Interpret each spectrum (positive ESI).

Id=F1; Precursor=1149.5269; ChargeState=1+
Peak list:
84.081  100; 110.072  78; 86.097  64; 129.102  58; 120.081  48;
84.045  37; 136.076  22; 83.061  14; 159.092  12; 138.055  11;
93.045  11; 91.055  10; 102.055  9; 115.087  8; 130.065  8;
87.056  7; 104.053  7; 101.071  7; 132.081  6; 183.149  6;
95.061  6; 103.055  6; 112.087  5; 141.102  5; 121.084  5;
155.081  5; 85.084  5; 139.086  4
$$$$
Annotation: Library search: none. Formula: undetermined. Low-mass fragments fit 159.092 C10H11N2+, 132.081 C9H10N+, 130.065 C9H8N+, 120.081 C8H10N+, 115.087 C5H11N2O+, 112.087 C5H10N3+, 110.072 C5H8N3+, 103.055 C8H7+, 102.055 C4H8NO2+, 101.071 C4H9N2O+, 95.061 C5H7N2+, 93.045 C5H5N2+, 91.055 C7H7+, 87.056 C3H7N2O+, 86.097 C5H12N+, 84.081 C5H10N+, 84.045 C4H6NO+, 83.061 C4H7N2+. Possible markers: 120.081 (phenylalanine immonium), 110.072 (histidine immonium), 86.097 (leucine or isoleucine immonium). Retention time: 156 s.

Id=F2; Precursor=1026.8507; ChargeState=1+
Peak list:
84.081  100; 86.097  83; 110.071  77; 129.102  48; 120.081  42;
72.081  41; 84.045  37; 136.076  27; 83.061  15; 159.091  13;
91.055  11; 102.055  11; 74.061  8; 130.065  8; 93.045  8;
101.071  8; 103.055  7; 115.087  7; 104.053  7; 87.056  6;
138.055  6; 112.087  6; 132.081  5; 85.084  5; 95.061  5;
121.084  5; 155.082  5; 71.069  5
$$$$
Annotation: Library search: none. Formula: undetermined. Low-mass fragments fit 132.081 C9H10N+, 130.065 C9H8N+, 120.081 C8H10N+, 115.087 C5H11N2O+, 112.087 C5H10N3+, 110.071 C5H8N3+, 103.055 C8H7+, 102.055 C4H8NO2+, 101.071 C4H9N2O+, 95.061 C5H7N2+, 93.045 C5H5N2+, 91.055 C7H7+, 87.056 C3H7N2O+, 86.097 C5H12N+, 84.081 C5H10N+, 84.045 C4H6NO+, 83.061 C4H7N2+, 74.061 C3H8NO+, 72.081 C4H10N+. Possible markers: 120.081 (phenylalanine immonium), 110.071 (histidine immonium), 84.081 (lysine or pipecolate immonium). Retention time: 158 s.

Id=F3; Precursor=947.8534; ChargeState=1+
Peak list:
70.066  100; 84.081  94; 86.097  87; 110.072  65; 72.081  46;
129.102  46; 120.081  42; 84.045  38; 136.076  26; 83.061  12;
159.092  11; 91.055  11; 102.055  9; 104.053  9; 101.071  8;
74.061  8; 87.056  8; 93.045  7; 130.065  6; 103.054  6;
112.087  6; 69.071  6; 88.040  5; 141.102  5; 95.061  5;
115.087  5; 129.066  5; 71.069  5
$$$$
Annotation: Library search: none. Formula: undetermined. Low-mass fragments fit 159.092 C10H11N2+, 130.065 C9H8N+, 120.081 C8H10N+, 112.087 C5H10N3+, 110.072 C5H8N3+, 103.054 C8H7+, 102.055 C4H8NO2+, 101.071 C4H9N2O+, 93.045 C5H5N2+, 91.055 C7H7+, 88.040 C3H6NO2+, 87.056 C3H7N2O+, 86.097 C5H12N+, 84.081 C5H10N+, 84.045 C4H6NO+, 83.061 C4H7N2+, 74.061 C3H8NO+, 72.081 C4H10N+, 70.066 C4H8N+, 69.071 C5H9+. Possible markers: 120.081 (phenylalanine immonium), 110.072 (histidine immonium), 86.097 (leucine or isoleucine immonium). Retention time: 158 s.

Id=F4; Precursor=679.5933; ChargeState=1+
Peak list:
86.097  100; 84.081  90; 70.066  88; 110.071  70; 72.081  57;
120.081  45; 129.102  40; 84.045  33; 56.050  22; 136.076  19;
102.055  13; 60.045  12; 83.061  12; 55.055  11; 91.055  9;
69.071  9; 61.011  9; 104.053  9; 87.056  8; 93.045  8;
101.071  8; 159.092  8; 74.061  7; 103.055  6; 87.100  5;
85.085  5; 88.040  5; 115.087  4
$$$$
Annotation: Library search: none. Formula: undetermined. Low-mass fragments fit 159.092 C10H11N2+, 120.081 C8H10N+, 110.071 C5H8N3+, 103.055 C8H7+, 102.055 C4H8NO2+, 101.071 C4H9N2O+, 93.045 C5H5N2+, 91.055 C7H7+, 88.040 C3H6NO2+, 87.056 C3H7N2O+, 86.097 C5H12N+, 84.081 C5H10N+, 84.045 C4H6NO+, 83.061 C4H7N2+, 74.061 C3H8NO+, 72.081 C4H10N+, 70.066 C4H8N+, 69.071 C5H9+, 60.045 C2H6NO+, 56.050 C3H6N+, 55.055 C4H7+. Possible markers: 120.081 (phenylalanine immonium), 110.071 (histidine immonium), 86.097 (leucine or isoleucine immonium). Retention time: 159 s.

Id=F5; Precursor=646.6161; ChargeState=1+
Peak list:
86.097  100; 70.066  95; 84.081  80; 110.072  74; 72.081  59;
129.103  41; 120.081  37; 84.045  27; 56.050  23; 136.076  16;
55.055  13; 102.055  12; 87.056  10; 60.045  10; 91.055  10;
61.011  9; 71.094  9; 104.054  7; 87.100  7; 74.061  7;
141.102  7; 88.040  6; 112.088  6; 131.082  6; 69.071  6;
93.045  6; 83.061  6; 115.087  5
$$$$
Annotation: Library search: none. Formula: undetermined. Low-mass fragments fit 131.082 C5H11N2O2+, 129.103 C6H13N2O+, 120.081 C8H10N+, 115.087 C5H11N2O+, 110.072 C5H8N3+, 102.055 C4H8NO2+, 93.045 C5H5N2+, 91.055 C7H7+, 88.040 C3H6NO2+, 87.056 C3H7N2O+, 86.097 C5H12N+, 84.081 C5H10N+, 84.045 C4H6NO+, 83.061 C4H7N2+, 74.061 C3H8NO+, 72.081 C4H10N+, 70.066 C4H8N+, 69.071 C5H9+, 60.045 C2H6NO+, 56.050 C3H6N+, 55.055 C4H7+. Possible markers: 120.081 (phenylalanine immonium), 110.072 (histidine immonium), 84.081 (lysine or pipecolate immonium). Retention time: 160 s.

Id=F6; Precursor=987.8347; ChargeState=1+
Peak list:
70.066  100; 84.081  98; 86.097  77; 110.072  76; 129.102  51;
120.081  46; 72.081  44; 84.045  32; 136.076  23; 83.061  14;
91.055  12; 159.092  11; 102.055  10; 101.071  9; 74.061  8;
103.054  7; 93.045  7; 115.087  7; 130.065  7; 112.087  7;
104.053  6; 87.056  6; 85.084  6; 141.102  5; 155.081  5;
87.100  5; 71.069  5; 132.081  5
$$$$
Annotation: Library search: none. Formula: undetermined. Low-mass fragments fit 159.092 C10H11N2+, 130.065 C9H8N+, 120.081 C8H10N+, 115.087 C5H11N2O+, 112.087 C5H10N3+, 110.072 C5H8N3+, 103.054 C8H7+, 102.055 C4H8NO2+, 101.071 C4H9N2O+, 93.045 C5H5N2+, 91.055 C7H7+, 87.056 C3H7N2O+, 86.097 C5H12N+, 84.081 C5H10N+, 84.045 C4H6NO+, 83.061 C4H7N2+, 74.061 C3H8NO+, 72.081 C4H10N+, 70.066 C4H8N+. Possible markers: 120.081 (phenylalanine immonium), 110.072 (histidine immonium), 84.081 (lysine or pipecolate immonium). Retention time: 161 s.

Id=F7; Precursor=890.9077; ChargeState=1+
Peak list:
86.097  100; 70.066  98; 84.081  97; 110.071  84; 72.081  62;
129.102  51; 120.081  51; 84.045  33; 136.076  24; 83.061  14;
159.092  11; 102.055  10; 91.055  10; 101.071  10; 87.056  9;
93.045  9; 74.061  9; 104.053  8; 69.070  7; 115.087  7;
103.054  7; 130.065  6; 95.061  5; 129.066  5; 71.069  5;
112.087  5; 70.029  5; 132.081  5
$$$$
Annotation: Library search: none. Formula: undetermined. Low-mass fragments fit 159.092 C10H11N2+, 130.065 C9H8N+, 129.066 C5H9N2O2+, 120.081 C8H10N+, 115.087 C5H11N2O+, 110.071 C5H8N3+, 103.054 C8H7+, 102.055 C4H8NO2+, 101.071 C4H9N2O+, 95.061 C5H7N2+, 93.045 C5H5N2+, 91.055 C7H7+, 87.056 C3H7N2O+, 86.097 C5H12N+, 84.081 C5H10N+, 84.045 C4H6NO+, 83.061 C4H7N2+, 74.061 C3H8NO+, 72.081 C4H10N+, 70.066 C4H8N+, 69.070 C5H9+. Possible markers: 120.081 (phenylalanine immonium), 110.071 (histidine immonium), 84.081 (lysine or pipecolate immonium). Retention time: 162 s.

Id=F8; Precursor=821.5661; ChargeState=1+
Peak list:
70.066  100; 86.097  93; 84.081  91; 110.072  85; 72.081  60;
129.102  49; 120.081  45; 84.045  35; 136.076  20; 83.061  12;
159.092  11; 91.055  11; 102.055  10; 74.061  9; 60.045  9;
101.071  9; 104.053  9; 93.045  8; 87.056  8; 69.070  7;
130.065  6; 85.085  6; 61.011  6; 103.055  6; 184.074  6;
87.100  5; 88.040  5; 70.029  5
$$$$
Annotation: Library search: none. Formula: undetermined. Low-mass fragments fit 159.092 C10H11N2+, 130.065 C9H8N+, 120.081 C8H10N+, 110.072 C5H8N3+, 103.055 C8H7+, 102.055 C4H8NO2+, 101.071 C4H9N2O+, 93.045 C5H5N2+, 91.055 C7H7+, 88.040 C3H6NO2+, 87.056 C3H7N2O+, 86.097 C5H12N+, 84.081 C5H10N+, 84.045 C4H6NO+, 83.061 C4H7N2+, 74.061 C3H8NO+, 72.081 C4H10N+, 70.066 C4H8N+, 69.070 C5H9+, 60.045 C2H6NO+. Possible markers: 120.081 (phenylalanine immonium), 110.072 (histidine immonium), 84.081 (lysine or pipecolate immonium). Retention time: 163 s.

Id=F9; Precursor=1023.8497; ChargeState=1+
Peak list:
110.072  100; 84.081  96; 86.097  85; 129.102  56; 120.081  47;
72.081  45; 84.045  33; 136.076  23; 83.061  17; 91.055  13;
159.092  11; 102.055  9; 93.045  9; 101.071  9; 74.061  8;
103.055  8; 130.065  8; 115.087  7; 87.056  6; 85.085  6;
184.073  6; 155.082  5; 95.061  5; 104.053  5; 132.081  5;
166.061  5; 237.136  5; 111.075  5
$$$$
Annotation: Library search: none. Formula: undetermined. Low-mass fragments fit 159.092 C10H11N2+, 132.081 C9H10N+, 130.065 C9H8N+, 120.081 C8H10N+, 115.087 C5H11N2O+, 110.072 C5H8N3+, 103.055 C8H7+, 102.055 C4H8NO2+, 101.071 C4H9N2O+, 95.061 C5H7N2+, 93.045 C5H5N2+, 91.055 C7H7+, 87.056 C3H7N2O+, 86.097 C5H12N+, 84.081 C5H10N+, 84.045 C4H6NO+, 83.061 C4H7N2+, 74.061 C3H8NO+, 72.081 C4H10N+. Possible markers: 120.081 (phenylalanine immonium), 110.072 (histidine immonium), 84.081 (lysine or pipecolate immonium). Retention time: 164 s.

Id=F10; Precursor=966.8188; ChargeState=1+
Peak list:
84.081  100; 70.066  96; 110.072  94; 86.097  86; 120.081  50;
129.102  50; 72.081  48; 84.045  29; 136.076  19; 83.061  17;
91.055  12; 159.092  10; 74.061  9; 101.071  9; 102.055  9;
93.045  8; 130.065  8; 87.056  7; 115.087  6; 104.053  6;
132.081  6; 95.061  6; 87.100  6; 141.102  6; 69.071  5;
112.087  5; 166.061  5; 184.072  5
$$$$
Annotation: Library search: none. Formula: undetermined. Low-mass fragments fit 159.092 C10H11N2+, 132.081 C9H10N+, 130.065 C9H8N+, 120.081 C8H10N+, 115.087 C5H11N2O+, 112.087 C5H10N3+, 110.072 C5H8N3+, 102.055 C4H8NO2+, 101.071 C4H9N2O+, 95.061 C5H7N2+, 93.045 C5H5N2+, 91.055 C7H7+, 87.056 C3H7N2O+, 86.097 C5H12N+, 84.081 C5H10N+, 84.045 C4H6NO+, 83.061 C4H7N2+, 74.061 C3H8NO+, 72.081 C4H10N+, 70.066 C4H8N+, 69.071 C5H9+. Possible markers: 120.081 (phenylalanine immonium), 110.072 (histidine immonium), 84.081 (lysine or pipecolate immonium). Retention time: 164 s.

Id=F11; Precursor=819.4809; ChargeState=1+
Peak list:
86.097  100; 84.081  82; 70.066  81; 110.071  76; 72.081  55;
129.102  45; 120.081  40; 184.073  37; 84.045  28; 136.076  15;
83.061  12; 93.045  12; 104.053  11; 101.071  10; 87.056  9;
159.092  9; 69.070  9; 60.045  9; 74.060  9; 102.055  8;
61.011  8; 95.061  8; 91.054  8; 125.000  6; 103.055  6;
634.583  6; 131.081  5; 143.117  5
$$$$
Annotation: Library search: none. Formula: undetermined. Low-mass fragments fit 159.092 C10H11N2+, 131.081 C5H11N2O2+, 120.081 C8H10N+, 110.071 C5H8N3+, 103.055 C8H7+, 102.055 C4H8NO2+, 101.071 C4H9N2O+, 95.061 C5H7N2+, 93.045 C5H5N2+, 91.054 C7H7+, 87.056 C3H7N2O+, 86.097 C5H12N+, 84.081 C5H10N+, 84.045 C4H6NO+, 83.061 C4H7N2+, 74.060 C3H8NO+, 72.081 C4H10N+, 70.066 C4H8N+, 69.070 C5H9+, 60.045 C2H6NO+. Possible markers: 120.081 (phenylalanine immonium), 110.071 (histidine immonium), 84.081 (lysine or pipecolate immonium). Retention time: 171 s.

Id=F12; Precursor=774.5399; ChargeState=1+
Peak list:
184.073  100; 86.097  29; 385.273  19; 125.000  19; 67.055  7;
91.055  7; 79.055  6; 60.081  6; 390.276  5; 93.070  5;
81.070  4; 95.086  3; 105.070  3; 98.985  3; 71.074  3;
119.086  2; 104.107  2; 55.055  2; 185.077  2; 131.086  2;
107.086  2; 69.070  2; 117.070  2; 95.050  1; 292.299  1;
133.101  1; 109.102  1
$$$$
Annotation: Best ion formula, uncertain: C45H77NO7P+. Likely class: Glycerophospholipids. A better scan would help confirm this. Confidence 0.85. Retention time: 217 s.
Assigned peaks: 60.081 C3H10N+; 67.055 C5H7+; 79.055 C6H7+; 81.070 C6H9+; 86.097 C5H12N+; 91.055 C7H7+; 93.070 C7H9+; 125.000 C2H6O4P+; 184.073 C5H15NO4P+

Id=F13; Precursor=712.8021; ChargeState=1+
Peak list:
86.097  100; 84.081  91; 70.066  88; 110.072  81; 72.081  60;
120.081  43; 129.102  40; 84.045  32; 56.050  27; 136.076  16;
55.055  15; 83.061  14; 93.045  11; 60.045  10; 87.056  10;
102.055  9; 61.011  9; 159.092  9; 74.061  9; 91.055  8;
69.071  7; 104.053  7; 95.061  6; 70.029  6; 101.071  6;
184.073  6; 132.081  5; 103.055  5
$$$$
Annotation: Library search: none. Formula: undetermined. Low-mass fragments fit 159.092 C10H11N2+, 132.081 C9H10N+, 120.081 C8H10N+, 110.072 C5H8N3+, 103.055 C8H7+, 102.055 C4H8NO2+, 101.071 C4H9N2O+, 95.061 C5H7N2+, 93.045 C5H5N2+, 91.055 C7H7+, 87.056 C3H7N2O+, 86.097 C5H12N+, 84.081 C5H10N+, 84.045 C4H6NO+, 83.061 C4H7N2+, 74.061 C3H8NO+, 72.081 C4H10N+, 70.066 C4H8N+, 70.029 C3H4NO+, 69.071 C5H9+, 60.045 C2H6NO+, 56.050 C3H6N+, 55.055 C4H7+. Possible markers: 120.081 (phenylalanine immonium), 110.072 (histidine immonium), 84.081 (lysine or pipecolate immonium). Retention time: 348 s.

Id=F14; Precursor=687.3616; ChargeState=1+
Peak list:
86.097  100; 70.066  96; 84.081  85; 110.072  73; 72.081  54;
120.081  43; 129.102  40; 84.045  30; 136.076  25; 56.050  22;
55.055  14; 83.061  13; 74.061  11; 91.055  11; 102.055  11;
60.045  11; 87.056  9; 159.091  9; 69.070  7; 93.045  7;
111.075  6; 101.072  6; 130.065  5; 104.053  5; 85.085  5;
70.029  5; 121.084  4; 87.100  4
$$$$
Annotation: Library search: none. Formula: undetermined. Low-mass fragments fit 130.065 C9H8N+, 120.081 C8H10N+, 110.072 C5H8N3+, 102.055 C4H8NO2+, 101.072 C4H9N2O+, 93.045 C5H5N2+, 91.055 C7H7+, 87.056 C3H7N2O+, 86.097 C5H12N+, 84.081 C5H10N+, 84.045 C4H6NO+, 83.061 C4H7N2+, 74.061 C3H8NO+, 72.081 C4H10N+, 70.066 C4H8N+, 69.070 C5H9+, 60.045 C2H6NO+, 56.050 C3H6N+, 55.055 C4H7+. Possible markers: 120.081 (phenylalanine immonium), 110.072 (histidine immonium), 86.097 (leucine or isoleucine immonium). Retention time: 350 s.

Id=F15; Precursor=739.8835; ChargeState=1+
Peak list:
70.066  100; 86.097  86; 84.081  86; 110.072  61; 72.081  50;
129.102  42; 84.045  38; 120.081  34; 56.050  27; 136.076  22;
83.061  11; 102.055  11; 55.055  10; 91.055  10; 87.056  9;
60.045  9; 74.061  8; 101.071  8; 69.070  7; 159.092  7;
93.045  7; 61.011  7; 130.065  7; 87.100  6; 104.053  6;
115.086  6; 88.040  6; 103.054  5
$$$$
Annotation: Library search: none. Formula: undetermined. Low-mass fragments fit 159.092 C10H11N2+, 130.065 C9H8N+, 120.081 C8H10N+, 115.086 C5H11N2O+, 110.072 C5H8N3+, 103.054 C8H7+, 102.055 C4H8NO2+, 101.071 C4H9N2O+, 93.045 C5H5N2+, 91.055 C7H7+, 88.040 C3H6NO2+, 87.056 C3H7N2O+, 86.097 C5H12N+, 84.081 C5H10N+, 84.045 C4H6NO+, 83.061 C4H7N2+, 74.061 C3H8NO+, 72.081 C4H10N+, 70.066 C4H8N+, 69.070 C5H9+, 60.045 C2H6NO+, 56.050 C3H6N+, 55.055 C4H7+. Possible markers: 120.081 (phenylalanine immonium), 110.072 (histidine immonium), 86.097 (leucine or isoleucine immonium). Retention time: 350 s.

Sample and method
MS platform: Q Exactive Plus
This injection: method: C8 column, positive mode, Q Exactive Plus; run type: blank
Project: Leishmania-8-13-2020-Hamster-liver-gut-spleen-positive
